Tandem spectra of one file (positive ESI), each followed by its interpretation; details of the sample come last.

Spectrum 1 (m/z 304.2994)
strong (>30%): 304.3002 [precursor]
medium (5-30%): 212.2384 [C14H30N+ loss of C7H8] 91.0562
weak (<5%): 58.0690 113.0609
Result: Likely Benzododecinium, CCCCCCCCCCCC[N+](C)(C)Cc1ccccc1 or a close isomer (C21H38N, [M]+). Class: Benzene and substituted derivatives. This scan alone may not settle the call. Elutes at 50 s.
Chance of each structure for C21H38N [M]+: 90% Benzododecinium, CCCCCCCCCCCC[N+](C)(C)Cc1ccccc1; 10% other

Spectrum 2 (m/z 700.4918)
strong (>30%): 304.3007 [C21H38N+]
medium (5-30%): 683.3377
weak (<5%): 433.2444
Result: Ion formula probably C38H71NO8P+. Elutes at 60 s.

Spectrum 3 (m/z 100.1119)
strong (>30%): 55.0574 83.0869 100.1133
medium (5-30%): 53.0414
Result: Ion formula probably C6H14N+. This scan alone may not settle the call. Elutes at 60 s.

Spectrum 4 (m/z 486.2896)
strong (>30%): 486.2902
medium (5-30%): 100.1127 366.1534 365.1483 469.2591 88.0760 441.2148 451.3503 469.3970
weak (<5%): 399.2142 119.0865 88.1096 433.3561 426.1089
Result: Low-mass fragments fit 119.0865 C9H11+, 100.1127 C6H14N+, 88.0760 C4H10NO+. Elutes at 62 s.

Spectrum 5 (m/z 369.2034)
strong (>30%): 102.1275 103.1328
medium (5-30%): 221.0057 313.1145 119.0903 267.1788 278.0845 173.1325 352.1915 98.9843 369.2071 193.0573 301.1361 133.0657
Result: Low-mass fragments fit 173.1325 C13H17+, 102.1275 C6H16N+. Elutes at 64 s.

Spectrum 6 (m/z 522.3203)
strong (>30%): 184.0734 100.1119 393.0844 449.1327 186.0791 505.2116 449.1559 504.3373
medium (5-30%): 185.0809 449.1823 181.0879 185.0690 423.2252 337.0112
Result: Ion formula probably C25H49NO8P+. This scan alone may not settle the call. Elutes at 69 s.

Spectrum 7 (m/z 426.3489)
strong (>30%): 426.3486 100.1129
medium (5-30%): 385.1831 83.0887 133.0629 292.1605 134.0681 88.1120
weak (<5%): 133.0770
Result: Tentative formulas, best first: C27H44N3O+ (50% of fragment height). Low-mass fragments fit 100.1129 C6H14N+, 88.1120 C5H14N+. Elutes at 76 s.

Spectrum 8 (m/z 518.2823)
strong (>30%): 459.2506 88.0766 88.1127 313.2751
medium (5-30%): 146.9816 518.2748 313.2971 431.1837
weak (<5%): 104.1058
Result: Low-mass fragments fit 88.1127 C5H14N+, 88.0766 C4H10NO+. Elutes at 79 s.

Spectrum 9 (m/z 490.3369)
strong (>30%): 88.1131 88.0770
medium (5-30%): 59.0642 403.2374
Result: Tentative formulas, best first: C25H48NO8+ (63% of fragment height). Low-mass fragments fit 88.1131 C5H14N+, 88.0770 C4H10NO+. Elutes at 82 s.

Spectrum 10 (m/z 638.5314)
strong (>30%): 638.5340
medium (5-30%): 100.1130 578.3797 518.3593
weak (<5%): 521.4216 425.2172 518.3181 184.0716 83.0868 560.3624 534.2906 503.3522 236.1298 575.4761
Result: Low-mass fragments fit 100.1130 C6H14N+, 83.0868 C6H11+. Elutes at 87 s.

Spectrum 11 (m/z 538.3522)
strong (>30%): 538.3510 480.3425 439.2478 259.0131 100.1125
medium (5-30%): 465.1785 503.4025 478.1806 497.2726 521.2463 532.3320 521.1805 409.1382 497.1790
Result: Tentative formulas, best first: C26H53NO8P+ (44% of fragment height). Low-mass fragments fit 100.1125 C6H14N+. Elutes at 113 s.

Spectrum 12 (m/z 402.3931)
strong (>30%): 100.1126 [C6H14N+] 402.3955 [precursor]
medium (5-30%): 83.0871 385.2620 74.1017
weak (<5%): 55.0645
Result: The ion is C24H52NO3+. This scan alone may not settle the call. Elutes at 163 s.

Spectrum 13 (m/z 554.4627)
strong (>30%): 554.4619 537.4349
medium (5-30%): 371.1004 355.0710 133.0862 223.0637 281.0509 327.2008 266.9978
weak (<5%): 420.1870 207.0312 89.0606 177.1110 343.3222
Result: Losses from the precursor: NH3 to 537.4349. Low-mass fragments fit 89.0606 C4H9O2+. Elutes at 177 s.

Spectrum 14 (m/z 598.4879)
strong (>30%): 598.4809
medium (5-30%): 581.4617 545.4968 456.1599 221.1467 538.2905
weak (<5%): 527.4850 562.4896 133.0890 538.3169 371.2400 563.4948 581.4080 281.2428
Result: Losses from the precursor: NH3 to 581.4617. Elutes at 177 s.

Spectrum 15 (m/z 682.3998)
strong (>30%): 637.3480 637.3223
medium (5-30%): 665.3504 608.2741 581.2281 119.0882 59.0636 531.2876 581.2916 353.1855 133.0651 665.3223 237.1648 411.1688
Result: No annotation. Elutes at 203 s.

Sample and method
Species: Homo sapiens
Method: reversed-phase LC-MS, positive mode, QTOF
Material: plasma
Clinical group: scleroderma with PAH
Treatment: rest
Title: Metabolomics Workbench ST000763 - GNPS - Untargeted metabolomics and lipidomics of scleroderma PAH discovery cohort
